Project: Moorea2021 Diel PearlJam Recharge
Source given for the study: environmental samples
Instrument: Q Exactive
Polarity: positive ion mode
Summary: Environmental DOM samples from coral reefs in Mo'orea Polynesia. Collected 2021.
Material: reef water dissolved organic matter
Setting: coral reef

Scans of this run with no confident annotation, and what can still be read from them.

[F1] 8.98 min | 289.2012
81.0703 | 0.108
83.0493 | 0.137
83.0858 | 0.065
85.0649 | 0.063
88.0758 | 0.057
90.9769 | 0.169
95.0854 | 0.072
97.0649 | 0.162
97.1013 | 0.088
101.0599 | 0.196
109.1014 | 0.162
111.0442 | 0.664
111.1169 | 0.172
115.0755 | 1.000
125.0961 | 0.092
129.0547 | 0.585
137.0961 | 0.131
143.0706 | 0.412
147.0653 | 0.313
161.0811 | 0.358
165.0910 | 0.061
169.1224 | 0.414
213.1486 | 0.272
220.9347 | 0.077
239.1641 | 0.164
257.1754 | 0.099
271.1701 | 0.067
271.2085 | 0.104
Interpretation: [M+H]+ of C15H28O5; a weak lead is 9-(6-hydroxyhexoxy)-9-oxononanoic acid, O=C(O)CCCCCCCC(=O)OCCCCCCO or something close to it. (p = 0.51).
Fragment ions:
  81.0703: C6H9+
  83.0493: C5H7O+
  83.0858: C6H11+
  85.0649: C5H9O+
  95.0854: C7H11+ loss of C8H18O5
  97.0649: C6H9O+ loss of C9H20O4
  97.1013: C7H13+ loss of C8H16O5
  101.0599: C5H9O2+ loss of C10H20O3
  109.1014: C8H13+ loss of C7H16O5
  111.0442: C6H7O2+ loss of C9H22O3
  111.1169: C8H15+ loss of C7H14O5
  115.0755: C6H11O2+ loss of C9H18O3
  125.0961: C8H13O+ loss of C7H16O4
  129.0547: C6H9O3+ loss of C9H20O2
  137.0961: C9H13O+ loss of C6H16O4
  143.0706: C7H11O3+ loss of C8H18O2
  147.0653: C6H11O4+ loss of C9H18O
  161.0811: C7H13O4+ loss of C8H16O
  169.1224: C10H17O2+ loss of C5H12O3
  213.1486: C12H21O3+ loss of C3H8O2
  239.1641: C14H23O3+ loss of CH6O2
  257.1754: C14H25O4+ loss of CH4O

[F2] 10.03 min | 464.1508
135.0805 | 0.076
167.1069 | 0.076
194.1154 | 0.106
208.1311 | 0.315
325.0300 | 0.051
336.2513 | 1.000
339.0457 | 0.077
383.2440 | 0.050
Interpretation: Small ions: 167.1069 C10H15O2+, 135.0805 C9H11O+.

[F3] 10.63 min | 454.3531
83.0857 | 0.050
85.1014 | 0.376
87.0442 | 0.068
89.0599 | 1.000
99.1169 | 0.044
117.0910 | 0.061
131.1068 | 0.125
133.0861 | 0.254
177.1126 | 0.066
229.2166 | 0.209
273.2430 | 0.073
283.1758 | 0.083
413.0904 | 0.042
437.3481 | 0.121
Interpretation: Best ion formula, uncertain: C26H48NO5+. This scan alone may not settle the call. (p = 0.78).
Fragment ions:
  83.0857: C6H11+
  85.1014: C6H13+
  87.0442: C4H7O2+
  99.1169: C7H15+
  117.0910: C6H13O2+
  131.1068: C7H15O2+
  229.2166: C14H29O2+
  273.2430: C16H33O3+ loss of C10H15NO2
